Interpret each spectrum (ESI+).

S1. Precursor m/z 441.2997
60.0451 100
67.0549 11 C5H7+
69.0705 33 C5H9+
81.0704 25 C6H9+
83.0860 10 C6H11+
93.0703 21 C7H9+
95.0859 32 C7H11+
105.0702 9 C8H9+
107.0858 30 C8H11+
109.1014 29 C8H13+
119.0857 9 C9H11+
121.1013 20
123.1169 16
133.1012 14
135.1168 28
147.1168 14
149.1324 28
161.1324 21
163.1481 10 C12H19+
175.1482 10 C13H19+
205.0859 12 C12H13O3+
219.1014 12 C13H15O3+
Ion formula probably C28H41O4+. This scan alone may not settle the call. (p = 0.76). Retention 9.7 min.

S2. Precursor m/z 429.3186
60.0451 21
69.0705 16 C5H9+
74.0970 21
81.0704 24 C6H9+
93.0702 20 C7H9+
95.0859 27 C7H11+
105.0702 14 C8H9+
107.0858 20 C8H11+
108.0809 18
109.1014 20 C8H13+
119.0856 18 C9H11+
121.1013 27
133.1011 22
135.1167 15
147.1168 15
149.0960 27 C10H13O+
159.1168 17
161.1325 22
173.1324 58
178.1590 14
185.1324 21
429.3188 100 C22H46NaO6+ precursor
Tentatively Laureth-5, CCCCCCCCCCCCOCCOCCOCCOCCOCCO or a related isomer (C22H46O6, [M+Na]+). This ion alone may not settle the call. (p = 0.70). Retention 9.6 min.

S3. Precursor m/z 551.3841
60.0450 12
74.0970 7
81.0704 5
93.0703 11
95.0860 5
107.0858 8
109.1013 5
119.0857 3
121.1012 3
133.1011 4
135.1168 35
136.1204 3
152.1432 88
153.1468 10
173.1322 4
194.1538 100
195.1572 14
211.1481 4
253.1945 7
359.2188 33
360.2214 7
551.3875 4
Small ions: 152.1432 C10H18N+, 107.0858 C8H11+, 93.0703 C7H9+. Retention 9.6 min.

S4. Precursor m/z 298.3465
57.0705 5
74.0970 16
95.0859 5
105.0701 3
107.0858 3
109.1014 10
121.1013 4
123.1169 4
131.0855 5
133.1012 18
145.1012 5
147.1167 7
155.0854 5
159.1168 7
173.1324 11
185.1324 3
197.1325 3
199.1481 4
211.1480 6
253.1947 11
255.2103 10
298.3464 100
Composition C20H44N+; not identified further. Retention 9.8 min.

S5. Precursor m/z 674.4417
58.0658 24 C3H8N+
74.0970 25 C4H12N+
81.0704 27 C6H9+
95.0859 37 C7H11+
107.0858 28 C8H11+
109.1015 43 C8H13+
121.1013 28
131.0856 22
133.1012 33
135.1168 23
147.1168 26
149.0961 24 C10H13O+
159.1167 23
173.1325 100
189.1273 28 C13H17O+
211.1479 22 C16H19+
251.1792 27 C19H23+
253.1947 35 C19H25+
255.2101 22 C19H27+
269.1902 24 C19H25O+
299.2003 31 C20H27O2+
315.1946 31
Ion formula probably C42H60NO6+. This ion alone may not settle the call. (p = 0.72). Retention 9.8 min.

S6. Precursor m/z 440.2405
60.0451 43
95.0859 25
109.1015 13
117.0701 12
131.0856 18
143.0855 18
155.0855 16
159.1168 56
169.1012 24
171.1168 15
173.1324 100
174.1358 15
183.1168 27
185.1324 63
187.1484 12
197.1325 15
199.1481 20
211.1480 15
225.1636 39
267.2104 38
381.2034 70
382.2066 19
Tentative formulas, best first: C19H39NO8P+ (score 0.19, explains 81%). Small ions: 169.1012 C13H13+, 155.0855 C12H11+, 143.0855 C11H11+, 117.0701 C9H9+, 109.1015 C8H13+, 95.0859 C7H11+. Retention 9.6 min.

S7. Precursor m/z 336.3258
55.0549 11 C4H7+
57.0706 22 C4H9+
60.0451 42 C2H6NO+
67.0549 7 C5H7+
69.0705 33 C5H9+
71.0861 16 C5H11+
72.0450 6 C3H6NO+
81.0704 29 C6H9+
83.0861 27 C6H11+
84.0813 6 C5H10N+
85.1017 8 C6H13+
95.0859 33 C7H11+
97.1016 19 C7H13+
98.0969 8 C6H12N+
109.1015 15 C8H13+
111.1171 11 C8H15+
123.1170 11
137.1324 5 C10H17+
294.3153 100 C20H40N+ loss of C2H2O
295.3187 24
296.3302 13
336.3250 10 C22H42NO+ precursor
Likely formula C22H41NO ([M+H]+, ion C22H42NO+). (p = 0.77). Retention 9.9 min.

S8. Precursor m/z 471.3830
60.0451 51
69.0705 36 C5H9+
81.0704 57 C6H9+
93.0703 46 C7H9+
95.0859 92 C7H11+
107.0858 75 C8H11+
109.1014 95 C8H13+
119.0856 57 C9H11+
121.1013 87
123.1169 62
133.1012 70
135.1168 100
147.1168 56
149.1325 42
159.1167 43
161.1323 45
173.1325 41
175.1481 49 C13H19+
201.1638 44 C15H21+
203.1792 40 C15H23+
435.3636 51 C31H47O+ loss of 2 H2O
453.3766 36
Likely formula C31H50O3 ([M+H]+, ion C31H51O3+). (p = 0.89). Retention 9.7 min.

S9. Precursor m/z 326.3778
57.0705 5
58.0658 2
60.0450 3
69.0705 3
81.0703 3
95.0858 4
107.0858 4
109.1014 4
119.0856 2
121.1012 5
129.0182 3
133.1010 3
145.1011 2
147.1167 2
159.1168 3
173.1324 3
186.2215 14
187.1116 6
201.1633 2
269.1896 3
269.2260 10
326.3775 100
Ion formula probably C22H48N+. Retention 9.8 min.

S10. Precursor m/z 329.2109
147.0803 2
149.0960 3
157.0647 2
171.0803 9 C12H11O+
187.1115 100 C13H15O+
188.1149 16
199.1116 8 C14H15O+
213.1271 11 C15H17O+
227.1427 9 C16H19O+
269.1895 8 C19H25O+ loss of C2H4O2
270.1931 2
329.2108 4 C21H29O3+ precursor
Tentatively methyl 7-oxodehydroabietate, COC(=O)C1(C)CCCC2(C)c3ccc(C(C)C)cc3C(=O)CC12 or a related isomer (C21H28O3, [M+H]+). (p = 0.51). Retention 9.7 min.
Structure candidates for C21H28O3 [M+H]+, most likely first: methyl 7-oxodehydroabietate, COC(=O)C1(C)CCCC2(C)c3ccc(C(C)C)cc3C(=O)CC12, p=30%; COC(=O)C1(C)CCCC2(C)c3cc(O)c(C(C)C)cc3C=CC12, p=10%; C=C(C)c1cc(O)cc2c1CCC1C(C)(C(=O)OC)CCCC21C, p=8%; none of these, p=52%

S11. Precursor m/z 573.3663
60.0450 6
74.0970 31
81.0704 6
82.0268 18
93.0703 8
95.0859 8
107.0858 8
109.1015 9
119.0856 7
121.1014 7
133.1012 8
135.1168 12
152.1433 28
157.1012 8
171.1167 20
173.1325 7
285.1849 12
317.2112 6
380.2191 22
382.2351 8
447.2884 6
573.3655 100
Small ions: 152.1433 C10H18N+, 119.0856 C9H11+, 109.1015 C8H13+, 107.0858 C8H11+, 95.0859 C7H11+, 93.0703 C7H9+. Retention 9.6 min.

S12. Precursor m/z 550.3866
58.0658 17 C3H8N+
60.0450 28 C2H6NO+
69.0705 20 C5H9+
74.0970 44 C4H12N+
81.0704 31 C6H9+
93.0703 33 C7H9+
95.0859 35 C7H11+
105.0702 17 C8H9+
107.0858 31 C8H11+
109.1015 29 C8H13+
119.0857 21 C9H11+
121.1013 26
133.1012 27
135.1168 39
147.1167 18
152.1433 54 C10H18N+
159.1168 21
173.1324 29
194.1539 66 C12H20NO+
492.0836 30
535.1022 73
550.3873 100 C33H53NNaO4+ precursor
Ion formula probably C33H53NNaO4+. This ion alone may not settle the call. (p = 0.88). Retention 9.8 min.

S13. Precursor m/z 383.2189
67.0548 13 C5H7+
81.0704 24 C6H9+
91.0546 8 C7H7+
95.0859 8 C7H11+
105.0702 12 C8H9+
107.0858 5 C8H11+
109.1014 54 C8H13+
110.1048 5
119.0857 6 C9H11+
123.1169 100
124.1202 10
131.0856 10
133.1011 43
134.1045 5
145.1011 6
147.1167 11
157.1011 5
159.1167 6
161.1325 5
173.1324 7
299.1248 5 C16H20NaO4+ loss of C6H12
383.2186 17 C22H32NaO4+ precursor
Ion formula probably C22H32NaO4+. (p = 0.65). Retention 9.7 min.

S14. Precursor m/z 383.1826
55.0549 20 C4H7+
57.0705 31 C4H9+
60.0450 11
69.0704 52 C5H9+
71.0861 17 C5H11+
81.0703 15 C6H9+
83.0860 48 C6H11+
85.1017 10 C6H13+
93.0702 6 C7H9+
95.0859 15 C7H11+
97.1015 46 C7H13+
98.1048 7
102.0552 15
104.0709 100
107.0858 8 C8H11+
109.1014 13 C8H13+
111.1170 22 C8H15+
121.1013 9
123.1169 7
125.1324 6 C9H17+
133.1010 6
135.1167 7
Likely formula C21H28O5 ([M+Na]+, ion C21H28NaO5+). This scan alone may not settle the call. (p = 0.72). Retention 9.8 min.

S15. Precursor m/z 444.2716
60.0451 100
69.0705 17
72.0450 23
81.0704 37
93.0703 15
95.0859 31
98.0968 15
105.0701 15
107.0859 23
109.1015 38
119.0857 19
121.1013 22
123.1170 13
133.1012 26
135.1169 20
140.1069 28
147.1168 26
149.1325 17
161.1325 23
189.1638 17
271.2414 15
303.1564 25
Small ions: 140.1069 C8H14NO+, 119.0857 C9H11+, 109.1015 C8H13+, 107.0859 C8H11+, 105.0701 C8H9+, 98.0968 C6H12N+, 95.0859 C7H11+, 93.0703 C7H9+, 81.0704 C6H9+. Retention 9.8 min.

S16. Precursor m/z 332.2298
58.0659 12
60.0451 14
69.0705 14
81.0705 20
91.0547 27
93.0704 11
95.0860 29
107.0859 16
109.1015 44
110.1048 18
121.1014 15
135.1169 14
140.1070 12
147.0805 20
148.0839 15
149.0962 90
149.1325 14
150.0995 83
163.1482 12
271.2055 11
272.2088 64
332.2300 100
Likely formula C21H30O3 ([M+H]+, ion C21H31O3+). What was isolated is the M+1 isotope of that ion. (p = 0.85). Retention 9.7 min.

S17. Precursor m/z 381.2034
81.0704 16 C6H9+
95.0859 39 C7H11+
109.1014 19 C8H13+
117.0701 32 C9H9+
129.0700 18 C10H9+
131.0856 38
143.0855 39 C11H11+
145.1012 18
155.0854 28 C12H11+
157.1012 18
159.1168 74
169.1011 40 C13H13+
171.1168 22
173.1324 100
183.1167 40 C14H15+
185.1324 85
187.1483 16 C14H19+
197.1324 21 C15H17+
199.1481 28 C15H19+
211.1480 18 C16H19+
225.1635 37 C17H21+
267.2104 19 C20H27+
Ion formula probably C22H30NaO4+. (p = 0.65). Retention 9.6 min.

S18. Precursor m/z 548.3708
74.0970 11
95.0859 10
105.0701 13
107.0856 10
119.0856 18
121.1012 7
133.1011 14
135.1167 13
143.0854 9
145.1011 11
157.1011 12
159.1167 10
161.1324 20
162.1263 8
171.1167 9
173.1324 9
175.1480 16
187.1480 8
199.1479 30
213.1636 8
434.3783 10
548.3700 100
Tentative formulas, best first: C28H55NO7P+ (score 0.60, explains 91%). Top candidate: [M+H]+ of C28H54NO7P. If C28H55NO7P+: fragments: 213.1636 C16H21+, 199.1479 C15H19+, 187.1480 C14H19+, 175.1480 C13H19+, 143.0854 C11H11+, 119.0856 C9H11+, 107.0856 C8H11+, 105.0701 C8H9+, 95.0859 C7H11+, 74.0970 C4H12N+. Retention 9.8 min.

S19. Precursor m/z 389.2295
55.0549 78 C4H7+
60.0451 19
69.0705 46 C5H9+
74.0970 52
81.0704 53 C6H9+
83.0860 100 C6H11+
93.0703 57 C7H9+
95.0859 53 C7H11+
97.1016 59 C7H13+
105.0702 20 C8H9+
107.0858 41 C8H11+
109.1014 32 C8H13+
119.0856 23 C9H11+
121.1013 29
123.1169 20
133.1012 27
135.1168 33
147.1168 22
149.1324 56
159.1168 19
173.1324 44
371.2187 27 C21H32NaO4+ loss of H2O
Ion formula probably C21H34NaO5+. (p = 0.67). Retention 9.7 min.

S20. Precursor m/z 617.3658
74.0970 37
81.0704 48 C6H9+
93.0703 43 C7H9+
95.0859 76 C7H11+
105.0702 36 C8H9+
107.0858 62 C8H11+
109.1014 80 C8H13+
119.0857 75 C9H11+
121.1013 47
133.1012 82
135.1168 59
145.1012 37
147.1168 43
157.1011 36
159.1168 67
161.1323 42
171.1167 36
173.1323 52
175.1480 100 C13H19+
185.1324 38
199.1479 69 C15H19+
203.1428 42 C14H19O+
Ion formula probably C33H54NaO9+. This ion alone may not settle the call. (p = 0.74). Retention 9.8 min.

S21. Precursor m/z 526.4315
60.0451 12
74.0970 14
81.0704 11 C6H9+
89.0601 100
93.0703 9 C7H9+
95.0859 15 C7H11+
107.0858 13 C8H11+
109.1014 22 C8H13+
119.0856 16 C9H11+
121.1013 13
123.1169 8
133.0859 51
133.1010 15
135.1167 14
145.1012 8
147.1168 10
159.1167 10
161.1324 8
173.1323 8
175.1481 12 C13H19+
177.1118 11
201.1635 11 C15H21+
Likely formula C27H56O8 ([M+NH4]+, ion C27H60NO8+). This scan alone may not settle the call. (p = 0.92). Retention 9.8 min.
Structure candidates for C27H56O8 [M+NH4]+, most likely first: CCCCCCCCCCCCCOCCOCCOCCOCCOCCOCCOCCO, p=17%; CCCCCCCCCCCC(C)OCCOCCOCCOCCOCCOCCOCCO (in silico), p=9%; none of these, p=74%

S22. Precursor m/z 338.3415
55.0549 32 C4H7+
57.0705 64 C4H9+
58.0658 26 C3H8N+
60.0450 100 C2H6NO+
69.0705 84 C5H9+
71.0861 49 C5H11+
81.0704 19 C6H9+
83.0860 70 C6H11+
85.0289 19
85.1016 28 C6H13+
95.0859 21 C7H11+
97.1015 53 C7H13+
107.0857 10 C8H11+
109.1014 16 C8H13+
111.1170 30 C8H15+
121.1012 9
125.1326 9 C9H17+
133.1013 12
135.1167 9
296.3308 48 C20H42N+ loss of C2H2O
297.3337 12
338.3410 88 C22H44NO+ precursor
Likely formula C22H43NO ([M+H]+, ion C22H44NO+). (p = 0.85). Retention 9.8 min.
Structure candidates for C22H43NO [M+H]+, most likely first: N-[(E,7R,11R)-3,7,11,15-tetramethylhexadec-2-enyl]acetamide, CC(=O)NCC=C(C)CCCC(C)CCCC(C)CCCC(C)C, p=28%; CCCCCCCCC=CCCCCCCCCCCNC(C)=O (in silico), p=8%; none of these, p=64%

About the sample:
Source given for the study: environmental samples
MS platform: Q Exactive HF
Preparation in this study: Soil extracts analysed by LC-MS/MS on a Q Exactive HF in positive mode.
Method: positive mode LC-MS/MS, Q Exactive HF
Setting: forest
Material: forest soil
Data set: Tuebingen Forest Soil Meta-Metabolome
